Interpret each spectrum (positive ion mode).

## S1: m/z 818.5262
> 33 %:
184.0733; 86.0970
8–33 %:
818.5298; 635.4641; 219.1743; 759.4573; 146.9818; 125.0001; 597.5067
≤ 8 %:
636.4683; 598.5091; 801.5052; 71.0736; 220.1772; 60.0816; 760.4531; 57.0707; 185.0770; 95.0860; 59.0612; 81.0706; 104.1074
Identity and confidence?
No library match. No formula scored well. Losses from the precursor: C3H9N to 759.4573. Small ions: 86.0970 C5H12N+. Retention 264 s.

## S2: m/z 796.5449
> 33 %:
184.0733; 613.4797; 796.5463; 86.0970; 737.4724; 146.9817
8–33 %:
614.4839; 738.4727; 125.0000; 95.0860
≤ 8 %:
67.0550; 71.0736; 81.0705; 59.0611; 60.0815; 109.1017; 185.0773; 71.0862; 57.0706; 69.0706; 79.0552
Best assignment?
Best ion formula, uncertain: C42H80NNaO9P+. Class: Glycerophospholipids. Retention 296 s.
Peaks:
796.5463 = C42H80NNaO9P+ (precursor)
738.4727 = C38H70NNaO9P+ (loss of C4H10)
737.4724 = C39H71NaO9P+ (loss of C3H9N)
146.9817 = C2H5NaO4P+
95.0860 = C7H11+
86.0970 = C5H12N+
81.0705 = C6H9+
67.0550 = C5H7+
60.0815 = C3H10N+

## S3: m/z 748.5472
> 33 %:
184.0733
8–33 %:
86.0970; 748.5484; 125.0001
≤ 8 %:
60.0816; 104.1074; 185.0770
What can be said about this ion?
Probably PC 32:1;O, C40H78NO9P, as [M+H]+. Retention 271 s.
Peaks:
748.5484 = C40H79NO9P+ (precursor)
184.0733 = C5H15NO4P+
125.0001 = C2H6O4P+
86.0970 = C5H12N+

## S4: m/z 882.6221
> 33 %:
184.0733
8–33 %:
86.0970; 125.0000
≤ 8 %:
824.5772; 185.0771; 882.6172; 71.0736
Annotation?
Best ion formula, uncertain: C49H89NO10P+. Retention 302 s.
Peaks:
882.6172 = C49H89NO10P+ (precursor)
824.5772 = C46H83NO9P+ (loss of C3H6O)
184.0733 = C5H15NO4P+
125.0000 = C2H6O4P+
86.0970 = C5H12N+

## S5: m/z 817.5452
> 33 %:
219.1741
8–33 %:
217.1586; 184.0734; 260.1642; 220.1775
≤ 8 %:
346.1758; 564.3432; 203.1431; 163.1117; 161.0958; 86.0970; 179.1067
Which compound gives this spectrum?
Ion C48H73N4O7+, likely [M+NH4]+ of C48H69N3O7; structure open. Class: Benzene and substituted derivatives. Retention 268 s.
Peaks:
564.3432 = C33H46N3O5+
346.1758 = C18H24N3O4+
260.1642 = C16H22NO2+
219.1741 = C15H23O+
217.1586 = C15H21O+
203.1431 = C14H19O+
Structure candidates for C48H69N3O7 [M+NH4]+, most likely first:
CC(C)(C)c1cc(Cn2c(=O)n(Cc3cc(C(C)(C)C)c(O)c(C(C)(C)C)c3)c(=O)n(Cc3cc(C(C)(C)C)c(O)c(C(C)(C)CO)c3)c2=O)cc(C(C)(C)C)c1O (in silico): 6%
CC(C)(C)c1cc(Cn2c(=O)n(Cc3cc(C(C)(C)C)c(O)c(C(C)(C)C)c3)c(=O)n(C(O)c3cc(C(C)(C)C)c(O)c(C(C)(C)C)c3)c2=O)cc(C(C)(C)C)c1O (in silico): 6%
none of these: 88%

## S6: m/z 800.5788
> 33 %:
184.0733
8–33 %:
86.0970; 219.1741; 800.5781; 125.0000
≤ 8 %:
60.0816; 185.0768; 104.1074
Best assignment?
Best ion formula, uncertain: C44H83NO9P+. Class: Glycerophospholipids. Retention 294 s.
Peaks:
800.5781 = C44H83NO9P+ (precursor)
219.1741 = C15H23O+
184.0733 = C5H15NO4P+
125.0000 = C2H6O4P+
86.0970 = C5H12N+
60.0816 = C3H10N+

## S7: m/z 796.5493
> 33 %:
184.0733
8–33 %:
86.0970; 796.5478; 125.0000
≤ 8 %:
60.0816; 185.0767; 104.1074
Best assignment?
Ion C44H79NO9P+, likely [M+H]+ of C44H78NO9P; structure open. Class: Glycerophospholipids. Retention 263 s.
Peaks:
796.5478 = C44H79NO9P+ (precursor)
184.0733 = C5H15NO4P+
125.0000 = C2H6O4P+
86.0970 = C5H12N+

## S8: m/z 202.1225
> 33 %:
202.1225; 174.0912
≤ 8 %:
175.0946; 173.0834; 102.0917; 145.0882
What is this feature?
Tentatively 6-ethoxy-2,4-dimethylquinoline, CCOc1ccc2nc(C)cc(C)c2c1 (C13H15NO, [M+H]+). Class: Quinolines and derivatives. Retention 289 s.
Peaks:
202.1225 = C13H16NO+ (precursor)
174.0912 = C11H12NO+ (loss of C2H4)
Structure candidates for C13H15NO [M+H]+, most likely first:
6-ethoxy-2,4-dimethylquinoline, CCOc1ccc2nc(C)cc(C)c2c1: 67%
none of these: 33%

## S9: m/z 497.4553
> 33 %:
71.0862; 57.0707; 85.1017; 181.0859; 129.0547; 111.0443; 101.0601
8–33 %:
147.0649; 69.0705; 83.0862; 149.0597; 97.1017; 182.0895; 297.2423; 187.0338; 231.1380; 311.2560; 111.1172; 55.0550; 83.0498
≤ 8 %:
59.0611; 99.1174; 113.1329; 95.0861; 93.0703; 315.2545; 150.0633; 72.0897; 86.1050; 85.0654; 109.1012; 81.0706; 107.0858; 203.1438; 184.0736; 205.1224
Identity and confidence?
Best ion formula, uncertain: C31H61O4+. Retention 302 s.
Peaks:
297.2423 = C18H33O3+
147.0649 = C6H11O4+
129.0547 = C6H9O3+
113.1329 = C8H17+
111.1172 = C8H15+
111.0443 = C6H7O2+
101.0601 = C5H9O2+
99.1174 = C7H15+
97.1017 = C7H13+
85.1017 = C6H13+
83.0862 = C6H11+
83.0498 = C5H7O+
71.0862 = C5H11+
69.0705 = C5H9+
57.0707 = C4H9+
55.0550 = C4H7+

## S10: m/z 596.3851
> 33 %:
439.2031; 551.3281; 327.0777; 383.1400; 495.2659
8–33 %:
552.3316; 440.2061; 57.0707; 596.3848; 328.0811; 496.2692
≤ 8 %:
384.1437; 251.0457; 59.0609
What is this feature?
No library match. No formula scored well. Losses from the precursor: C2H7N to 551.3281. Small ions: 57.0707 C4H9+. Retention 300 s.

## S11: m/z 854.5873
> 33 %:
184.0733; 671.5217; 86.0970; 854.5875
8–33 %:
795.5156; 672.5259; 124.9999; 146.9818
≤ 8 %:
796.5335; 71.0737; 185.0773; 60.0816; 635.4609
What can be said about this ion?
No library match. No formula scored well. Losses from the precursor: C3H9N to 795.5156. Small ions: 86.0970 C5H12N+. Retention 264 s.

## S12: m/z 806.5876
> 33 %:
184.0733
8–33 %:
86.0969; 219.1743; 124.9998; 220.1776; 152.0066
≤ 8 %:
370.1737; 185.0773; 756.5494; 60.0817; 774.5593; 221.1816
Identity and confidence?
A weak lead: PC 35:1;O2, C43H84NO10P, [M+H]+. Retention 278 s.
Peaks:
219.1743 = C15H23O+
184.0733 = C5H15NO4P+
124.9998 = C2H6O4P+
86.0969 = C5H12N+

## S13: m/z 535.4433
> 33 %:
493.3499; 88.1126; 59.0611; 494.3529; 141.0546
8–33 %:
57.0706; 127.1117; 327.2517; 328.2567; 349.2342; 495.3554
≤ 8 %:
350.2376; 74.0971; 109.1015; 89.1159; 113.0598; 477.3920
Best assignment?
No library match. No formula scored well. Small ions: 88.1126 C5H14N+, 59.0611 C2H7N2+, 57.0706 C4H9+. Retention 283 s.

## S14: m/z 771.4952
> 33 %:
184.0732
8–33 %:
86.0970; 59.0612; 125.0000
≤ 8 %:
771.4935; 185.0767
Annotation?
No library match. No formula scored well. Small ions: 86.0970 C5H12N+, 59.0612 C2H7N2+. Retention 298 s.

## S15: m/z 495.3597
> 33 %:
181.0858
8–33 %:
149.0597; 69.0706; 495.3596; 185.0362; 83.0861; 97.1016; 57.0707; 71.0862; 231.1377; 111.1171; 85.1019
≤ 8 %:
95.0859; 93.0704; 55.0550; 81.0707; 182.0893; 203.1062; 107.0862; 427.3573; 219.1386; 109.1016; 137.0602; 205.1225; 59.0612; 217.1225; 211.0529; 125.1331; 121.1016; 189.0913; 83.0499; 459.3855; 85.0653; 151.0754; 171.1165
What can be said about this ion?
Best ion formula, uncertain: C30H52ClO3+. Retention 303 s.
Peaks:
495.3596 = C30H52ClO3+ (precursor)
427.3573 = C29H47O2+ (loss of CH5ClO)
231.1377 = C15H19O2+
203.1062 = C13H15O2+
185.0362 = C9H10ClO2+
181.0858 = C10H13O3+
149.0597 = C9H9O2+
111.1171 = C8H15+
107.0862 = C8H11+
97.1016 = C7H13+
95.0859 = C7H11+
93.0704 = C7H9+
85.1019 = C6H13+
83.0861 = C6H11+
81.0707 = C6H9+
71.0862 = C5H11+
69.0706 = C5H9+
57.0707 = C4H9+
55.0550 = C4H7+

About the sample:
Sample origin: Homo sapiens
Preparation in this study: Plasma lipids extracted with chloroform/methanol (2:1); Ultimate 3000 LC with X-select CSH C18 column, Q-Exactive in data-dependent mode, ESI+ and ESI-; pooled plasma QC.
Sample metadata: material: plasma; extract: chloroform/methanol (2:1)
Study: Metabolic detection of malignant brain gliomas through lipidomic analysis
Tags: Malignant brain gliomas, Lipidomics
Repository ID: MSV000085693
